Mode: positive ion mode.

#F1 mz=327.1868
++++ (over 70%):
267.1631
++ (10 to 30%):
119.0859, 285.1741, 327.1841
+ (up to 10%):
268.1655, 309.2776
Reads as metal adduct ion. Estimated probability 0.59. Retention 1.5 min.

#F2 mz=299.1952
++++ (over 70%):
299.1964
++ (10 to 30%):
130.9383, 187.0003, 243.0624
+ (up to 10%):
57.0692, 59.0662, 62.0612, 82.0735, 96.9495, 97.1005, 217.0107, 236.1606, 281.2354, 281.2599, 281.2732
Small ions: 62.0612 C2H8NO+, 57.0692 C4H9+. No confident formula. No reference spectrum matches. Retention 1.8 min.

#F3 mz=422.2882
++++ (over 70%):
127.1121 [C8H15O+]
+++ (30 to 70%):
149.0232 [C8H5O3+], 405.2642 [C24H37O5+ (NH3 lost)]
++ (10 to 30%):
109.1021 [C8H13+]
+ (up to 10%):
57.0734, 71.0874, 100.1163, 113.1331, 121.0303, 195.0400, 229.1418, 279.1599 [C16H23O4+]
C24H40NO5+; most likely C24H36O5 as [M+NH4]+. No structure assigned. Likely class: Benzene and substituted derivatives. Estimated probability 0.86. Retention 1.8 min.

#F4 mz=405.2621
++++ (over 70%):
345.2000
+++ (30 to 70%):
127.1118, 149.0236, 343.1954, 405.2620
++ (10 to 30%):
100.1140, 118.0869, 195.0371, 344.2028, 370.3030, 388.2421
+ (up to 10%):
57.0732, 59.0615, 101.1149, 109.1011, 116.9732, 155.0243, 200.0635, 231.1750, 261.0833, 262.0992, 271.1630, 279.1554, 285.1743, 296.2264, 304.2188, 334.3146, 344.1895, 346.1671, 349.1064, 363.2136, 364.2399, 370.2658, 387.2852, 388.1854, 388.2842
Small ions: 118.0869 C5H12NO2+, 109.1011 C8H13+, 59.0615 C2H7N2+. No confident formula. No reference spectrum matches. Retention 1.9 min.

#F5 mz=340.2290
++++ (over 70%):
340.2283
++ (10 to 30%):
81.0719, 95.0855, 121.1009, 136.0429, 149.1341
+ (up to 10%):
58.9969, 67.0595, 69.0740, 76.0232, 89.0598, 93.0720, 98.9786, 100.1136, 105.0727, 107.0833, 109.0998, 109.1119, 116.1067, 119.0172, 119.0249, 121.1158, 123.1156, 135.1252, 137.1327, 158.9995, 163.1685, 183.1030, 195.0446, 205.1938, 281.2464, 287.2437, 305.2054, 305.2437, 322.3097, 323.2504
Best ion formula, uncertain: C22H30NO2+. The call may need more than this one scan. Retention 2.0 min.

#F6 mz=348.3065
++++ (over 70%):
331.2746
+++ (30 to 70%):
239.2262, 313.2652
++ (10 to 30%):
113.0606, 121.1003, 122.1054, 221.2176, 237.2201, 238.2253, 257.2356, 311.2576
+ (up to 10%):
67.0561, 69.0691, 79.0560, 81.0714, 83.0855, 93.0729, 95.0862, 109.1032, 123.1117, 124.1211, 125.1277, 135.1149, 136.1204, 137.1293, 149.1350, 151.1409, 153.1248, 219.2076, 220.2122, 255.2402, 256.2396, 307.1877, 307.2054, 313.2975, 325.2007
Small ions: 113.0606 C6H9O2+, 95.0862 C7H11+, 69.0691 C5H9+. No confident formula. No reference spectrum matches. Retention 2.1 min.

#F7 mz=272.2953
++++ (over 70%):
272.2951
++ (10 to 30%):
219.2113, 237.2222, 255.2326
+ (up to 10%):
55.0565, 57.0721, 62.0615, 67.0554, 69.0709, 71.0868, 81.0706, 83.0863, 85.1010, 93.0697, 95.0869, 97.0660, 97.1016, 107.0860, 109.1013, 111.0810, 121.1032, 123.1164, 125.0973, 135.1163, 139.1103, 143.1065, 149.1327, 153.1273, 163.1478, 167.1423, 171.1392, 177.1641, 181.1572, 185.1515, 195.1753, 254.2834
Small ions: 85.1010 C6H13+, 69.0709 C5H9+. No confident formula. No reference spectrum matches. Retention 2.2 min.

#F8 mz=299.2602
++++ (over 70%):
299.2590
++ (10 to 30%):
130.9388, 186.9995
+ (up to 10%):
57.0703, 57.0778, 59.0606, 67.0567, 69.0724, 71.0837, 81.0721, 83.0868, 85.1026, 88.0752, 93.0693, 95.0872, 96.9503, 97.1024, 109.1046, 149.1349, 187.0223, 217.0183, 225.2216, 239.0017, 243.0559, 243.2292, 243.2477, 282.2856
Small ions: 97.1024 C7H13+, 88.0752 C4H10NO+, 59.0606 C2H7N2+, 57.0703 C4H9+. No confident formula. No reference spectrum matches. Retention 2.2 min.

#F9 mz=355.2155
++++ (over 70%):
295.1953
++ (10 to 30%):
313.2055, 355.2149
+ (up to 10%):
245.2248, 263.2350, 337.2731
Losses from the precursor: C2H2O to 313.2055, C2H4O2 to 295.1953. No confident formula. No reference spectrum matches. Retention 2.2 min.

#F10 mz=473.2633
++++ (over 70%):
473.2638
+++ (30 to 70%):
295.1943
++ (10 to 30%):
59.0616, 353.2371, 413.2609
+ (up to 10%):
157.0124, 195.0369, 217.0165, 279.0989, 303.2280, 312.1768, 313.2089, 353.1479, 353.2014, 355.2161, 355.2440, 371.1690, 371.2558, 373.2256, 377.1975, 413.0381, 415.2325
Best ion formula, uncertain: C22H43NaO7P+. This ion alone may not settle the call. Retention 2.3 min.

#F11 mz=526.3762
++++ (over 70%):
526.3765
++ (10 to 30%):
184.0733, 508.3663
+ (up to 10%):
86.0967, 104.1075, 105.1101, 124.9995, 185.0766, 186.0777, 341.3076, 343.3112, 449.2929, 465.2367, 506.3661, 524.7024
Best ion formula, uncertain: C26H55NO7P+. The selected precursor is its M+2 isotope peak. Retention 2.5 min.

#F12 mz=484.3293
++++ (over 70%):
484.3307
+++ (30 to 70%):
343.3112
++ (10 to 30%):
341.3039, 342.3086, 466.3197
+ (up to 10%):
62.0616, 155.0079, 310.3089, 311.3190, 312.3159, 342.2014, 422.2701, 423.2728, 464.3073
Losses from the precursor: H2O to 466.3197, C2H8NO4P to 343.3112. No confident formula. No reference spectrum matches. Retention 2.6 min.

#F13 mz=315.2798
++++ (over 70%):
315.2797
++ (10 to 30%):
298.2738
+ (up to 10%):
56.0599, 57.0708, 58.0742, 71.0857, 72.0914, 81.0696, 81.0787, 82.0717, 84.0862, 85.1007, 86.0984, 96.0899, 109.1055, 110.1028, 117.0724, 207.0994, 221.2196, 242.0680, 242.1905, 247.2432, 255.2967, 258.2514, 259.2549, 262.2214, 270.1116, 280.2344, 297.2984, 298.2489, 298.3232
Small ions: 85.1007 C6H13+, 81.0696 C6H9+, 71.0857 C5H11+, 57.0708 C4H9+. No confident formula. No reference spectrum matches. Retention 2.7 min.

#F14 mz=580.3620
++++ (over 70%):
439.3412 [C26H47O5+], 580.3627 [C28H55NO9P+ (precursor)]
++ (10 to 30%):
562.3539 [C28H53NO8P+ (H2O lost)]
+ (up to 10%):
184.0714, 341.3046, 395.3145, 395.3331, 437.9431, 459.2247, 520.2673
Tentatively the lipid PE 23:1;O (C28H54NO9P, [M+H]+). Estimated probability 0.87. Retention 2.7 min.

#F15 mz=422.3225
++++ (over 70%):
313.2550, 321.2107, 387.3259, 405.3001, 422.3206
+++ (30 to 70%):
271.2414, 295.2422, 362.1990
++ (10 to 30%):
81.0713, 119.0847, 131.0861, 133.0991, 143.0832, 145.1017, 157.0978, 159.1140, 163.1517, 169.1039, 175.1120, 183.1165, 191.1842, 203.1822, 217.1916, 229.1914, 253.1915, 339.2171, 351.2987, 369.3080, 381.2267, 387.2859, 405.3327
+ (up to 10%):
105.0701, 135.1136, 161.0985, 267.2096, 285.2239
Losses from the precursor: H2O + NH3 to 387.2859. Small ions: 145.1017 C11H13+, 131.0861 C10H11+, 105.0701 C8H9+. No confident formula. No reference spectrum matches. Retention 2.7 min.

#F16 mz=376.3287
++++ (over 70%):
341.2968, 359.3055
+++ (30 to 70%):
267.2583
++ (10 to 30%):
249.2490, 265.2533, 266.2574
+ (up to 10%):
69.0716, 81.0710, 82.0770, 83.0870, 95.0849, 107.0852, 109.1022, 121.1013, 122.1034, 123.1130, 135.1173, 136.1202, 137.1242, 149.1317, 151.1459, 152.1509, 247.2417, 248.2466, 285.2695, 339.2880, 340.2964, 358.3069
Small ions: 135.1173 C10H15+, 121.1013 C9H13+. No confident formula. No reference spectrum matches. Retention 2.8 min.

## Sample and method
Source: Homo sapiens
This injection: material: cultured liver cells; strain: Huh-7; method: positive mode QTOF
Study: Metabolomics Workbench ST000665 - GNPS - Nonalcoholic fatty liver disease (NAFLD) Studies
